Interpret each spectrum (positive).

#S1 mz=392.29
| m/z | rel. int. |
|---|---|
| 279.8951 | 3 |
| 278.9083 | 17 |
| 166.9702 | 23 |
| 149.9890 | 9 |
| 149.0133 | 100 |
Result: Likely siloxane background ion. This scan alone may not settle the call. Confidence 0.93. Observed at 24.0 min.

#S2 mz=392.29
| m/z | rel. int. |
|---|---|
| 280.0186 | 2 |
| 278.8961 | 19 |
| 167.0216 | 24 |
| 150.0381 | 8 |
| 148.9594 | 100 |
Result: Likely siloxane background ion. This scan alone may not settle the call. Confidence 0.93. Observed at 24.3 min.

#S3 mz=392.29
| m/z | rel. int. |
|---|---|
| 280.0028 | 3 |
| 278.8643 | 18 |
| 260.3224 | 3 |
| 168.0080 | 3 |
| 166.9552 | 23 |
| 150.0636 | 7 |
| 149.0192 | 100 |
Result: Likely siloxane background ion. This scan alone may not settle the call. Confidence 0.93. Observed at 24.0 min.

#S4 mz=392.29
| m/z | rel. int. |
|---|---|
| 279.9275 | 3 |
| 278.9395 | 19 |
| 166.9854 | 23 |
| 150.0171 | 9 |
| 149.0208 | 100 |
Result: Likely siloxane background ion. This scan alone may not settle the call. Confidence 0.93. Observed at 24.3 min.

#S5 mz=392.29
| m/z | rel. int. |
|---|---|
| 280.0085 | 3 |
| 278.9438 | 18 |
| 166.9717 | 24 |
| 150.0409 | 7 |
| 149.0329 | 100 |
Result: Likely siloxane background ion. This scan alone may not settle the call. Confidence 0.93. Observed at 24.0 min.

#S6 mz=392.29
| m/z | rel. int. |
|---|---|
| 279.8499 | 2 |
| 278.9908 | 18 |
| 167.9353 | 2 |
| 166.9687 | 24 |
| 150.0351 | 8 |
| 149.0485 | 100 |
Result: Likely siloxane background ion. This scan alone may not settle the call. Confidence 0.93. Observed at 24.1 min.

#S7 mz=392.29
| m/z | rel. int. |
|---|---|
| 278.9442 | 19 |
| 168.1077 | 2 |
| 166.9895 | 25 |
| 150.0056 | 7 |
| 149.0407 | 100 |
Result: Likely siloxane background ion. Confidence 0.95. Observed at 24.4 min.

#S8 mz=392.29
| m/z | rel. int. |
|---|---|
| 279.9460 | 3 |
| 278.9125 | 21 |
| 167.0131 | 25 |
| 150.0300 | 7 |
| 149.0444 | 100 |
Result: Likely siloxane background ion. Confidence 0.95. Observed at 24.0 min.

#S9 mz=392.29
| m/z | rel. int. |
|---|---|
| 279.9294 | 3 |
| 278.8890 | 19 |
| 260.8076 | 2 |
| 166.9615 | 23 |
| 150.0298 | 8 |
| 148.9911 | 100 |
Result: Likely siloxane background ion. This scan alone may not settle the call. Confidence 0.93. Observed at 24.4 min.

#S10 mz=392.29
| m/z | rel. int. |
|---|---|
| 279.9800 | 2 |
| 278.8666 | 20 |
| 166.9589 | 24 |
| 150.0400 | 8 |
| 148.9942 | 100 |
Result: Likely siloxane background ion. This scan alone may not settle the call. Confidence 0.93. Observed at 24.4 min.

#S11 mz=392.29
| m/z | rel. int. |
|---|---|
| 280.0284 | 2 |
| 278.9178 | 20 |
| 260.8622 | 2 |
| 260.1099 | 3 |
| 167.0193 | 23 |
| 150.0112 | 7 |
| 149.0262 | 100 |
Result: Likely siloxane background ion. This scan alone may not settle the call. Confidence 0.93. Observed at 24.2 min.

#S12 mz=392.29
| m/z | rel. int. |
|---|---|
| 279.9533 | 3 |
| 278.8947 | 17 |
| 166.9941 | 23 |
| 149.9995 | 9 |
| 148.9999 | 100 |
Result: Likely siloxane background ion. This scan alone may not settle the call. Confidence 0.93. Observed at 24.3 min.

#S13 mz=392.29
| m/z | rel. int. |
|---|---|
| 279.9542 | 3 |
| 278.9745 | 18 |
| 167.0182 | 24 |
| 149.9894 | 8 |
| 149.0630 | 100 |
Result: Likely siloxane background ion. This scan alone may not settle the call. Confidence 0.93. Observed at 24.3 min.

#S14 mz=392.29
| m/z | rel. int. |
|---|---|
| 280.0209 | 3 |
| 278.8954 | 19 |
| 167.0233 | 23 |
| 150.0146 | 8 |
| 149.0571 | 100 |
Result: Likely siloxane background ion. This scan alone may not settle the call. Confidence 0.93. Observed at 24.0 min.

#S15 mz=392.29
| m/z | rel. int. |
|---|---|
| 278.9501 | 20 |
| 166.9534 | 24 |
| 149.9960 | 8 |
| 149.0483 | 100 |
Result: Likely siloxane background ion. This scan alone may not settle the call. Confidence 0.93. Observed at 23.9 min.

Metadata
Organism or sample type: Thalassiosira pseudonana
Instrument: Thermo Scientific LTQ FT Ultra
Extract: 90:10 water:acetonitrile
Method: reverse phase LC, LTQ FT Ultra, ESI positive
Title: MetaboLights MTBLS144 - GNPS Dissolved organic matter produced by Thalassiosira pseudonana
Keywords: Thalassiosira pseudonana
